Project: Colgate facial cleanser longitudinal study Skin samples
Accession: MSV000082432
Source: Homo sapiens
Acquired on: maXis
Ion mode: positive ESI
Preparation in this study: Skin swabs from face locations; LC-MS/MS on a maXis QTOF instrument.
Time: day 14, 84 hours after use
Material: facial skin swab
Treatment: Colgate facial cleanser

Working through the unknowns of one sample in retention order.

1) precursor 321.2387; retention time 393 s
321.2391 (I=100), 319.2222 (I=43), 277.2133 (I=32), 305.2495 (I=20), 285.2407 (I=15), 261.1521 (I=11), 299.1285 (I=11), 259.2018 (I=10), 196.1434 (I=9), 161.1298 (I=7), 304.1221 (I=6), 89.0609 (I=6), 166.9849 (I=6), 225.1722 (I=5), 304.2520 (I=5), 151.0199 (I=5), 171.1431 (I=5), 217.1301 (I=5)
Tentative composition C18H34NaO3+. This scan alone may not settle the call.

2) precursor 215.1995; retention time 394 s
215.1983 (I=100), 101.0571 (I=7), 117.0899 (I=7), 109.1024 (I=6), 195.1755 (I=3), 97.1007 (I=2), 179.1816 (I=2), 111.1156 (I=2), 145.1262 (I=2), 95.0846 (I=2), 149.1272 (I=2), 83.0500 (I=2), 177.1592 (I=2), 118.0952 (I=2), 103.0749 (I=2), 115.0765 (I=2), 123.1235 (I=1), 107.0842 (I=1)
Tentative composition C13H27O2+.

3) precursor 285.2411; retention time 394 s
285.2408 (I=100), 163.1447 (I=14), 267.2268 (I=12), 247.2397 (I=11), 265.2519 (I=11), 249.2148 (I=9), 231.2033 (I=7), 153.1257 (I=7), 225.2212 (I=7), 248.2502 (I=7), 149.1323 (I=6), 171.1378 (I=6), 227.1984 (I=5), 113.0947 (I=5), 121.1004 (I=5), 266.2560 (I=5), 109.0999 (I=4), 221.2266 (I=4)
Tentative composition C17H33O3+.

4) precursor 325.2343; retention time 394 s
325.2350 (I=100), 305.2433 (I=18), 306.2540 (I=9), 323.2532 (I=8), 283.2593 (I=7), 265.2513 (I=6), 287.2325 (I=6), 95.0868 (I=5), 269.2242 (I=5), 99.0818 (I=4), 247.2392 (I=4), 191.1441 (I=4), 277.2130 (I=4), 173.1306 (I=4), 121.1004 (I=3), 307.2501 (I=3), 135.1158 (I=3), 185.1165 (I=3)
The ion is C19H33O4+. This scan alone may not settle the call.

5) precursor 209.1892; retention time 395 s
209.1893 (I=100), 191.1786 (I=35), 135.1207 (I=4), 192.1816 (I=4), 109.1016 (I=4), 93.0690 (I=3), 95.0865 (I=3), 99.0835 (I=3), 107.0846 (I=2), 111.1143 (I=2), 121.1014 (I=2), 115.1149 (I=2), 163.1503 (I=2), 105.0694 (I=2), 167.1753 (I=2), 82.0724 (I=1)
Likely formula C14H26O2 ([M+H-H2O]+, ion C14H25O+). This scan alone may not settle the call.

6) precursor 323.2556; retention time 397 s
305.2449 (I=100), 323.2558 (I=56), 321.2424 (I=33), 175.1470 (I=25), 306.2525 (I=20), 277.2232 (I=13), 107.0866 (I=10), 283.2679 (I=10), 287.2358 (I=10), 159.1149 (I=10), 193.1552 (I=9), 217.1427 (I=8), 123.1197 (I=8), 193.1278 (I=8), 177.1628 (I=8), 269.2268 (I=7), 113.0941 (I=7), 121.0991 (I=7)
Tentative composition C20H35O3+.

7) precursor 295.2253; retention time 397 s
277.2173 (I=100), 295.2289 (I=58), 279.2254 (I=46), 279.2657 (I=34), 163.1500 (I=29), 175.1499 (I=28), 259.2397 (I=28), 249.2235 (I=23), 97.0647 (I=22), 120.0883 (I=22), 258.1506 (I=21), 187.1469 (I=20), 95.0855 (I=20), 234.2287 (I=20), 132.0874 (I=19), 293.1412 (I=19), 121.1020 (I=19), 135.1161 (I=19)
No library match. No confident formula. Low-mass fragments fit 121.1020 C9H13+, 95.0855 C7H11+.

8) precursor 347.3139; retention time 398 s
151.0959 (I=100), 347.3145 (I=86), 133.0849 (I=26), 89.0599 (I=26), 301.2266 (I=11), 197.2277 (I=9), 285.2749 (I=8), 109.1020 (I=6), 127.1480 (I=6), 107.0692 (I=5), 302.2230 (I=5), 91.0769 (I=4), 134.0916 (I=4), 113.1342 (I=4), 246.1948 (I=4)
[M+H]+ of C20H42O4; a weak lead is 2-[2-(2-tetradecoxyethoxy)ethoxy]ethanol, CCCCCCCCCCCCCCOCCOCCOCCO or something close to it.
Ranked candidates for C20H42O4 [M+H]+: 2-[2-(2-tetradecoxyethoxy)ethoxy]ethanol, CCCCCCCCCCCCCCOCCOCCOCCO 70% | something else 30%

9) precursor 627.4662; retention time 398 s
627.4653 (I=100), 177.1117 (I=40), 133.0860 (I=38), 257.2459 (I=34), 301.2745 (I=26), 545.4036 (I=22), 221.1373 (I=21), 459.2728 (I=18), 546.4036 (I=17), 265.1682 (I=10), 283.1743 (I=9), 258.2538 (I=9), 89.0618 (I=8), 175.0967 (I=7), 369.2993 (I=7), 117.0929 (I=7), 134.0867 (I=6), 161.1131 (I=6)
Likely formula C32H66O11 ([M+H]+, ion C32H67O11+).
Ranked candidates for C32H66O11 [M+H]+: CCCCCCCCCCCCOCCOCCOCCOCCOCCOCCOCCOCCOCCOCCO 46% | something else 54%

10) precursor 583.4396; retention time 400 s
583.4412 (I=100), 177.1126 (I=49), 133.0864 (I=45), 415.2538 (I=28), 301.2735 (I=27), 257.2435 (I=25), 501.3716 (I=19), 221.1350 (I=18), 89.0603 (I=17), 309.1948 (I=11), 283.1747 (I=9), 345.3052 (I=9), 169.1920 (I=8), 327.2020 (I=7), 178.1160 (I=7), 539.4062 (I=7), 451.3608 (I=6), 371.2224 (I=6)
[M+H]+ of C30H62O10; a weak lead is Polidocanol, CCCCCCCCCCCCOCCOCCOCCOCCOCCOCCOCCOCCOCCO or something close to it.
Ranked candidates for C30H62O10 [M+H]+: Polidocanol, CCCCCCCCCCCCOCCOCCOCCOCCOCCOCCOCCOCCOCCO 54% | something else 46%

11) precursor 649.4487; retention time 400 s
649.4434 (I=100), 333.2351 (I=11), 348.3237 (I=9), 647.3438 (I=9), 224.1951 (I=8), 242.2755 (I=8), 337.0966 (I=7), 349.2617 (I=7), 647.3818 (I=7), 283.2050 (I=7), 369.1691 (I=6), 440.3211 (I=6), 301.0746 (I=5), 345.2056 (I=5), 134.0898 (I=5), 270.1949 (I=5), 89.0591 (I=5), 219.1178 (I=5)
The ion is C32H66NaO11+. Another ion of the same compound would help confirm this.

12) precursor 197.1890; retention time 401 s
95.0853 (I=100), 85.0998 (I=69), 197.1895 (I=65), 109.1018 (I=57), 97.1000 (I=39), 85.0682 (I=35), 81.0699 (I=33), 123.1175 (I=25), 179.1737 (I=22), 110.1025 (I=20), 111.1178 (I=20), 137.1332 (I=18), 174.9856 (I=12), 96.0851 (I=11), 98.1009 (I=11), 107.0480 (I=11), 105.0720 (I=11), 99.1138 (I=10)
The ion is C13H25O+. This scan alone may not settle the call.
Ranked candidates for C13H26O2 [M+H-H2O]+: Tridecanoic acid, CCCCCCCCCCCCC(=O)O 23% | something else 77%

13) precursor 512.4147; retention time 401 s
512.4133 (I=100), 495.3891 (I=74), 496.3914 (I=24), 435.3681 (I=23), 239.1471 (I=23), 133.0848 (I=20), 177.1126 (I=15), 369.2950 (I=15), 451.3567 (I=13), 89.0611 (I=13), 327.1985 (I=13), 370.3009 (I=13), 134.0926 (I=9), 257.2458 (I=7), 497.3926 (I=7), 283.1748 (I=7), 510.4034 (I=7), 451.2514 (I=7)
[M+NH4]+ of C26H54O8; a weak lead is Dodecylheptaglycol, CCCCCCCCCCCCOCCOCCOCCOCCOCCOCCOCCO or something close to it.
Ranked candidates for C26H54O8 [M+NH4]+: Dodecylheptaglycol, CCCCCCCCCCCCOCCOCCOCCOCCOCCOCCOCCO 64% | something else 36%

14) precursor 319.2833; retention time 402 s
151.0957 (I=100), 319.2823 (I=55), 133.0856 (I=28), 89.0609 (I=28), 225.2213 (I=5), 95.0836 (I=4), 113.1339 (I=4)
Likely formula C18H38O4 ([M+H]+, ion C18H39O4+). This scan alone may not settle the call.

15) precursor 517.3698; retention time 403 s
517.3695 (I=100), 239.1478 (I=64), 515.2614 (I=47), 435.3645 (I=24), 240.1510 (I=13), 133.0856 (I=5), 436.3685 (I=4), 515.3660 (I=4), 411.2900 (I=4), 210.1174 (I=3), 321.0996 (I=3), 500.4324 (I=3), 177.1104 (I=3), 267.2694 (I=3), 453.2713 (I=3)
Likely formula C26H54O8 ([M+Na]+, ion C26H54NaO8+). Another ion of the same compound would help confirm this.

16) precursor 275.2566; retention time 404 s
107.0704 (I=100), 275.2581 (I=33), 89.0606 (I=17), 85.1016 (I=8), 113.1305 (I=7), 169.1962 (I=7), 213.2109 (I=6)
Likely formula C16H34O3 ([M+H]+, ion C16H35O3+). This scan alone may not settle the call.
Ranked candidates for C16H34O3 [M+H]+: 2-(2-dodecoxyethoxy)ethanol, CCCCCCCCCCCCOCCOCCO 37% | something else 63%

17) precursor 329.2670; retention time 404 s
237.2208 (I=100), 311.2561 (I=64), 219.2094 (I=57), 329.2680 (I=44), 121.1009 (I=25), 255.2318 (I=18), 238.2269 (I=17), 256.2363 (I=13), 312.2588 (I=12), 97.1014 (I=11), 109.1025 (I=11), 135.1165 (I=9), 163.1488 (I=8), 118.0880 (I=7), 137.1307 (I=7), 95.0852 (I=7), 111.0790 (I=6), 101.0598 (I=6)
Likely the lipid MG 16:1 (C19H36O4, [M+H]+).

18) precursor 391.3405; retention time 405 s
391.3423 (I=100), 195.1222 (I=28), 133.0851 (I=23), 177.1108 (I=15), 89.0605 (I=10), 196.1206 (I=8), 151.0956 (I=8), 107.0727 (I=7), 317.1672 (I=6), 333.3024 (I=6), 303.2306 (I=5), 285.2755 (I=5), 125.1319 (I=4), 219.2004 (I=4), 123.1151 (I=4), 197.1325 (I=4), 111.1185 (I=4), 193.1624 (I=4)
Likely formula C22H46O5 ([M+H]+, ion C22H47O5+).

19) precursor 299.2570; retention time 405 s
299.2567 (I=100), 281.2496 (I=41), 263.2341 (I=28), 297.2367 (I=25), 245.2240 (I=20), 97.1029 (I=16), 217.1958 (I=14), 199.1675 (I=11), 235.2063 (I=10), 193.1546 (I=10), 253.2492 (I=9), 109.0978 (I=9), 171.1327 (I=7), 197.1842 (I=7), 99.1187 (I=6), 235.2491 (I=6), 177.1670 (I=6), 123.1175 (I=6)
The ion is C18H35O3+.

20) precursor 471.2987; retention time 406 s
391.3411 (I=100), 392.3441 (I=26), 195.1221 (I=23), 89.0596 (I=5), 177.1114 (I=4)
Likely CCCCCCCCCCCCCCOCCOCCOCCOCCOS(=O)(=O)O or a close isomer (C22H46O8S, [M+H]+).
Ranked candidates for C22H46O8S [M+H]+: CCCCCCCCCCCCCCOCCOCCOCCOCCOS(=O)(=O)O 72% | something else 28%

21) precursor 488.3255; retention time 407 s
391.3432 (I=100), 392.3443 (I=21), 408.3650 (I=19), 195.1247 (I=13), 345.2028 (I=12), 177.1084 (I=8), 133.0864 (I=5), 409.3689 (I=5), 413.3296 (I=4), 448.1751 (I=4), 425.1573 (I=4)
[M+NH4]+ of C22H46O8S; a weak lead is CCCCCCCCCCCCCCOCCOCCOCCOCCOS(=O)(=O)O or something close to it. Likely class: Organic sulfuric acids and derivatives.
Ranked candidates for C22H46O8S [M+NH4]+: CCCCCCCCCCCCCCOCCOCCOCCOCCOS(=O)(=O)O 59% | something else 41%

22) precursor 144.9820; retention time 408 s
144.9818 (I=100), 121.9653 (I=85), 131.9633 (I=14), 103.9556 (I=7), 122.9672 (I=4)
Reads as inorganic or metal-containing ion.

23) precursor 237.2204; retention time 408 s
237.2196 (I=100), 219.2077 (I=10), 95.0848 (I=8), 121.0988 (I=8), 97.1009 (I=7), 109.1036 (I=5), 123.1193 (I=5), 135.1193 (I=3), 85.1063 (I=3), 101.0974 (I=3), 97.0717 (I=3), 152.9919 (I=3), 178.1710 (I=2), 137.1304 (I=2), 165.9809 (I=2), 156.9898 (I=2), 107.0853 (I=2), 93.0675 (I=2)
The ion is C16H29O+.

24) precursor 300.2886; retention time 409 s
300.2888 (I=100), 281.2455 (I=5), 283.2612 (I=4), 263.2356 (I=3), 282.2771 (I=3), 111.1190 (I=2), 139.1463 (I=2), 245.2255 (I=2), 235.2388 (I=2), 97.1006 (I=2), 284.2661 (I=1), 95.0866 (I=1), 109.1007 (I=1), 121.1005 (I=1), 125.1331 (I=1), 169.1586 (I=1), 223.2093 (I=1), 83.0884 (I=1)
Likely formula C18H37NO2 ([M+H]+, ion C18H38NO2+).

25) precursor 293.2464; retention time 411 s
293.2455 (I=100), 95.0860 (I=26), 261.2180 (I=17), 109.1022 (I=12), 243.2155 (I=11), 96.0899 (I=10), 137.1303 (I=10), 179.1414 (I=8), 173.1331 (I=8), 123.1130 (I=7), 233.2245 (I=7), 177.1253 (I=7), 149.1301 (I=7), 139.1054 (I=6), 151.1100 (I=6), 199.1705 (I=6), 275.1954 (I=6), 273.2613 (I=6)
The ion is C19H33O2+.
